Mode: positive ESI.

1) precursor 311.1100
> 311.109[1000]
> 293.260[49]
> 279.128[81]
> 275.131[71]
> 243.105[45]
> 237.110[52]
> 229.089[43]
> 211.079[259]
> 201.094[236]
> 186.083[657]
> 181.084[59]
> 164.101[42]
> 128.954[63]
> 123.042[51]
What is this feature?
No formula scored well. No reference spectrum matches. Eluted at 177 s.

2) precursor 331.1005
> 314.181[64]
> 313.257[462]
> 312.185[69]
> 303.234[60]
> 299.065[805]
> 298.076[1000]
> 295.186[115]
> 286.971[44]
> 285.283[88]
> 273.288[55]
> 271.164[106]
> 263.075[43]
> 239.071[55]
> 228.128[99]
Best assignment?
Ion formula probably C18H19O4S+. This scan alone may not settle the call. Eluted at 192 s.

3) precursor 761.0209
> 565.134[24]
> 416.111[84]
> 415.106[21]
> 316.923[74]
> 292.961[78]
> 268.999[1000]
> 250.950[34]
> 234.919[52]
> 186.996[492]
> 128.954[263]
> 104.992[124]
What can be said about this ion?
Reads as salt cluster ion (C18H27O18Na10+). Eluted at 172 s.

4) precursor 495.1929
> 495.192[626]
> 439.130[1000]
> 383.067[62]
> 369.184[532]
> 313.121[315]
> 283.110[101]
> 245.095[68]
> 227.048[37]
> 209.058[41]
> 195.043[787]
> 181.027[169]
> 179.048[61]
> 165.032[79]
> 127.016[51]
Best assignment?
Precursor loses C4H8 to 439.130. Tentative formulas, best first: C21H37O9P2+ (score 0.24, explains 100%). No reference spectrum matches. Eluted at 216 s.

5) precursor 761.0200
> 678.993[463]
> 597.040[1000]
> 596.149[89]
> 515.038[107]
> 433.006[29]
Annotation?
Reads as salt cluster ion (C18H27O18Na10+). This scan alone may not settle the call. Eluted at 162 s.

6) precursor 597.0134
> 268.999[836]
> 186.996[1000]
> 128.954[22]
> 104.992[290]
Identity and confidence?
Reads as salt cluster ion (C14H21O14Na8+). Eluted at 170 s.

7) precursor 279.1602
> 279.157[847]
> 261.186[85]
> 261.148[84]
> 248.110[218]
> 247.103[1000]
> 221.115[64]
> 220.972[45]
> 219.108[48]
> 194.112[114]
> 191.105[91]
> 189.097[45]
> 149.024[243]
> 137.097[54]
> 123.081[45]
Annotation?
Ion formula probably C16H23O4+. Eluted at 197 s.

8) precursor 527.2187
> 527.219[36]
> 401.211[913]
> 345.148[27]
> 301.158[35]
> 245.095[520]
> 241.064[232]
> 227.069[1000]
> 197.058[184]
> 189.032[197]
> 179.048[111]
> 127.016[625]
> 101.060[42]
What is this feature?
Ion C22H41O10P2+, likely [M+H]+ of C22H40O10P2; structure open. Eluted at 226 s.
Fragment ions: 101.060 = C5H9O2+; 127.016 = C2H8O4P+; 179.048 = C6H12O4P+; 189.032 = C7H10O4P+; 197.058 = C6H14O5P+; 227.069 = C7H16O6P+; 241.064 = C11H14O4P+; 245.095 = C11H18O4P+; 401.211 = C20H34O6P+; 527.219 = C22H41O10P2+ (precursor)
Possible structures for C22H40O10P2 [M+H]+ (probability): COP(=O)(OC)OCC(CO)(CO)COP(=O)(OC)Oc1ccc(C(C)(C)C)cc1C(C)(C)C (in silico), p=14%; something else, p=86%

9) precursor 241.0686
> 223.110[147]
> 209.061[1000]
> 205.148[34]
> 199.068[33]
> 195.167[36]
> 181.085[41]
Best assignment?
Ion formula probably C9H14NaO6+. This scan alone may not settle the call. Eluted at 197 s.

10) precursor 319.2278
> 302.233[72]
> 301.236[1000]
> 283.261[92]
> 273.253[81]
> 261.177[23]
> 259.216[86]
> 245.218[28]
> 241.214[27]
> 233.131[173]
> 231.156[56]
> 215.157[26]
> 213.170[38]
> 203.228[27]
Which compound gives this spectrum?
Composition C20H31O3+; not identified further. This scan alone may not settle the call. Some main peaks are unassigned, so the spectrum may be mixed. Eluted at 195 s.

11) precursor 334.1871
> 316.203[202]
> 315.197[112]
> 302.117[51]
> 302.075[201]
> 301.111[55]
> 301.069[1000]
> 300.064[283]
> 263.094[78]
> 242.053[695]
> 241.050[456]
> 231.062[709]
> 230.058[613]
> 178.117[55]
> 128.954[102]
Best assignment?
Composition C15H28NO7+; not identified further. This scan alone may not settle the call. Some main peaks are unassigned, so the spectrum may be mixed. Eluted at 198 s.

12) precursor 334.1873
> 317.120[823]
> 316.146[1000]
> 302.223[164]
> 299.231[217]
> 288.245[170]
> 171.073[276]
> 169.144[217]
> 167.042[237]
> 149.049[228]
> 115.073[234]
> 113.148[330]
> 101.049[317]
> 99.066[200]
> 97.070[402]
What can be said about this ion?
Ion formula probably C15H28NO7+. This scan alone may not settle the call. Some main peaks are unassigned, so the spectrum may be mixed. Eluted at 210 s.

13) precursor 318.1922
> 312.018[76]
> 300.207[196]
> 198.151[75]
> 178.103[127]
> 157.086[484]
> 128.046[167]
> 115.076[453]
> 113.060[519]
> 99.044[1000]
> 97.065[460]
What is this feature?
Ion C15H28NO6+, likely [M+NH4]+ of C15H24O6; structure open. Eluted at 222 s.
Fragment ions: 97.065 = C6H9O+; 99.044 = C5H7O2+; 113.060 = C6H9O2+; 115.076 = C6H11O2+; 157.086 = C8H13O3+

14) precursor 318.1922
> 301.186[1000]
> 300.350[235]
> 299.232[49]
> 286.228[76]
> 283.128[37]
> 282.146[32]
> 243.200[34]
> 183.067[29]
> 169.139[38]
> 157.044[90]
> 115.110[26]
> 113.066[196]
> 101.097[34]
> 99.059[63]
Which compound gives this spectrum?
Composition C15H28NO6+; not identified further. This scan alone may not settle the call. Eluted at 223 s.

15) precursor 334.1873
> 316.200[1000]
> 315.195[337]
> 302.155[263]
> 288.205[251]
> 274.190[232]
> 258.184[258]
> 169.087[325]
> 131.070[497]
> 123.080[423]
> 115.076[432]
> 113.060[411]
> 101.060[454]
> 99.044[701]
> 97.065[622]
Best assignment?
Ion C15H28NO7+, likely [M+NH4]+ of C15H24O7; structure open. This scan alone may not settle the call. Eluted at 209 s.
Fragment ions: 97.065 = C6H9O+; 99.044 = C5H7O2+; 101.060 = C5H9O2+; 113.060 = C6H9O2+; 115.076 = C6H11O2+; 123.080 = C8H11O+; 131.070 = C6H11O3+; 169.087 = C9H13O3+

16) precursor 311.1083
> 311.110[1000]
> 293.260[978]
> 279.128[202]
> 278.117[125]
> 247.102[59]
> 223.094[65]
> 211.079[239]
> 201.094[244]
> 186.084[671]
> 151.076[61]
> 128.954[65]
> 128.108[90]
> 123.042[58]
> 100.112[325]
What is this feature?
Small ions: 128.108 C7H14NO+, 100.112 C6H14N+. No formula scored well. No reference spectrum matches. Eluted at 195 s.

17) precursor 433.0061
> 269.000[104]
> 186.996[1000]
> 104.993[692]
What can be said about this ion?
Reads as salt cluster ion (C10H15O10Na6+). Eluted at 160 s.

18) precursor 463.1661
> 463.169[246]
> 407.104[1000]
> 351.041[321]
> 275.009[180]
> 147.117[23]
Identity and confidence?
Precursor loses C4H8 to 407.104. Tentative formulas, best first: C21H27N4O6S+ (score 0.18, explains 100%). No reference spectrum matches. Eluted at 227 s.

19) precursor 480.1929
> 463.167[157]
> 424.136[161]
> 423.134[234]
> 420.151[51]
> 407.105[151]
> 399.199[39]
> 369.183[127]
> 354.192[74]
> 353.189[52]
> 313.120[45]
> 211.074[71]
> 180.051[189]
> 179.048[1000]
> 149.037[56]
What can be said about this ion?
Precursor loses NH3 to 463.167. Tentative formulas, best first: C24H31N3NaO4S+ (score 0.16, explains 90%). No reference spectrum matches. Eluted at 229 s.

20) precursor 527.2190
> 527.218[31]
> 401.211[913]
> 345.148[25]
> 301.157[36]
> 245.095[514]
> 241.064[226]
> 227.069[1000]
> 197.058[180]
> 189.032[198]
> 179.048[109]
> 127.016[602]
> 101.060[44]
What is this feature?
Ion C22H41O10P2+, likely [M+H]+ of C22H40O10P2; structure open. Eluted at 217 s.
Fragment ions: 101.060 = C5H9O2+; 127.016 = C2H8O4P+; 179.048 = C6H12O4P+; 189.032 = C7H10O4P+; 197.058 = C6H14O5P+; 227.069 = C7H16O6P+; 241.064 = C11H14O4P+; 245.095 = C11H18O4P+; 401.211 = C20H34O6P+; 527.218 = C22H41O10P2+ (precursor)
Possible structures for C22H40O10P2 [M+H]+ (probability): COP(=O)(OC)OCC(CO)(CO)COP(=O)(OC)Oc1ccc(C(C)(C)C)cc1C(C)(C)C (in silico), p=14%; something else, p=86%

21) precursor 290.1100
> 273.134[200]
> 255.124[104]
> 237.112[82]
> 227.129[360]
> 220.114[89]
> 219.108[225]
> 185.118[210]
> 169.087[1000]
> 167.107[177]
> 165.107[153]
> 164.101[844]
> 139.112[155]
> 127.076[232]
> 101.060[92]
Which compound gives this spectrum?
Small ions: 139.112 C9H15O+, 127.076 C7H11O2+, 101.060 C5H9O2+. No formula scored well. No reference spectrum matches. Eluted at 202 s.

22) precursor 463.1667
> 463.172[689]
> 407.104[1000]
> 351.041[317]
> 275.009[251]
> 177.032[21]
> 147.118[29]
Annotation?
Precursor loses C4H8 to 407.104. Tentative formulas, best first: C24H28N2NaO4S+ (score 0.09, explains 100%). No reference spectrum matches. Eluted at 220 s.

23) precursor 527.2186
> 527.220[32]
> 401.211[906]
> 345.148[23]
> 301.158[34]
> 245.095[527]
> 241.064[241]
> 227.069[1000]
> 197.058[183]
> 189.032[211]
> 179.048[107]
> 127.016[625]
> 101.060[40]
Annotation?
Ion C22H41O10P2+, likely [M+H]+ of C22H40O10P2; structure open. Eluted at 235 s.
Fragment ions: 101.060 = C5H9O2+; 127.016 = C2H8O4P+; 179.048 = C6H12O4P+; 189.032 = C7H10O4P+; 197.058 = C6H14O5P+; 227.069 = C7H16O6P+; 241.064 = C11H14O4P+; 245.095 = C11H18O4P+; 401.211 = C20H34O6P+; 527.220 = C22H41O10P2+ (precursor)
Possible structures for C22H40O10P2 [M+H]+ (probability): COP(=O)(OC)OCC(CO)(CO)COP(=O)(OC)Oc1ccc(C(C)(C)C)cc1C(C)(C)C (in silico), p=14%; something else, p=86%

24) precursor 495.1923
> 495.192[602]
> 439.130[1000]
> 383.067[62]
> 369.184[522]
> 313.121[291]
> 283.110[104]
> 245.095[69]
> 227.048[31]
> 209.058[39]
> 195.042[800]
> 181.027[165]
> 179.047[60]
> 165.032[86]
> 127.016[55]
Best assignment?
Precursor loses C4H8 to 439.130. Tentative formulas, best first: C21H37O9P2+ (score 0.52, explains 100%). The first would be C21H36O9P2 as [M+H]+. If C21H37O9P2+: fragment formulas: 439.130 C17H29O9P2+, 383.067 C13H21O9P2+, 369.184 C19H30O5P+, 313.121 C15H22O5P+, 283.110 C14H20O4P+, 245.095 C11H18O4P+, 195.042 C6H12O5P+, 181.027 C5H10O5P+, 179.047 C6H12O4P+, 165.032 C5H10O4P+, 127.016 C2H8O4P+. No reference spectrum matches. Eluted at 225 s.

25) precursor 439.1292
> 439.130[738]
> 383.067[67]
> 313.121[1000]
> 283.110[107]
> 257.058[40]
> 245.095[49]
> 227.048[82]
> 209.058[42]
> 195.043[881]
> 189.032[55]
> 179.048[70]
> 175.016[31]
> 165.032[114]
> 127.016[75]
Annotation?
Tentative formulas, best first: C23H25ClNaO5+ (score 0.13, explains 100%); C24H24O6P+ (score 0.09, explains 98%). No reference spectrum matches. Eluted at 232 s.

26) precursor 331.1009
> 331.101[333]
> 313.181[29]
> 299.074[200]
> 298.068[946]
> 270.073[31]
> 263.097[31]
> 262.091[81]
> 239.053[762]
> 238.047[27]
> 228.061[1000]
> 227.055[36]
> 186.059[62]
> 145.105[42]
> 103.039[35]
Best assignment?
Tentatively 4,4'-Sulfonylbis[2-(prop-2-en-1-yl)phenol], C=CCc1cc(S(=O)(=O)c2ccc(O)c(CC=C)c2)ccc1O (C18H18O4S, [M+H]+). Class: Benzene and substituted derivatives. This scan alone may not settle the call. Eluted at 201 s.
Fragment ions: 228.061 = C14H12OS+•; 239.053 = C15H11OS+ loss of C3H8O3; 331.101 = C18H19O4S+ (precursor)
Possible structures for C18H18O4S [M+H]+ (probability): 4,4'-Sulfonylbis[2-(prop-2-en-1-yl)phenol], C=CCc1cc(S(=O)(=O)c2ccc(O)c(CC=C)c2)ccc1O, p=68%; 1-prop-2-enoxy-4-(4-prop-2-enoxyphenyl)sulfonylbenzene, C=CCOc1ccc(S(=O)(=O)c2ccc(OCC=C)cc2)cc1, p=6%; something else, p=26%

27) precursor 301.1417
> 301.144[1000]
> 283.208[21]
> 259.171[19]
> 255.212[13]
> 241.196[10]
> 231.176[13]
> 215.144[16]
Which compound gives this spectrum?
Composition C16H22NaO4+; not identified further. This ion alone may not settle the call. Eluted at 181 s.

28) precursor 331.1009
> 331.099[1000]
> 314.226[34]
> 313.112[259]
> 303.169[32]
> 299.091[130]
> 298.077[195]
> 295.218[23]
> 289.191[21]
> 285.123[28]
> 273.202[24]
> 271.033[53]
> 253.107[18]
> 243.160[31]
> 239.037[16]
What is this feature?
Ion formula probably C18H19O4S+. This scan alone may not settle the call. Eluted at 202 s.

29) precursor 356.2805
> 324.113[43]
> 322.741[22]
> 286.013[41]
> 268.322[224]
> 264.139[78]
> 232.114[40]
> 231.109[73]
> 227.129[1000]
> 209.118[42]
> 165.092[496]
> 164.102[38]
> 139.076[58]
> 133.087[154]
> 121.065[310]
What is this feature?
Tentatively CC(C)(C)CC(C)(C)c1ccc(OCCOCCOCCO)cc1 or a related isomer (C20H34O4, [M+NH4]+). Eluted at 212 s.
Fragment ions: 121.065 = C8H9O+; 139.076 = C8H11O2+; 165.092 = C10H13O2+; 227.129 = C12H19O4+
Possible structures for C20H34O4 [M+NH4]+ (probability): CC(C)(C)CC(C)(C)c1ccc(OCCOCCOCCO)cc1, p=37%; CCCCCC(C)(C)c1ccc(OCCOCCOCCO)cc1, p=6%; something else, p=57%

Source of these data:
Organism: Homo sapiens
Mass spectrometer: LTQ Velos ETD
Sample metadata: material: cerebrospinal fluid; clinical group: reference population, no known metabolic disease; method: LC-MS/MS lipidomics, positive mode
Project: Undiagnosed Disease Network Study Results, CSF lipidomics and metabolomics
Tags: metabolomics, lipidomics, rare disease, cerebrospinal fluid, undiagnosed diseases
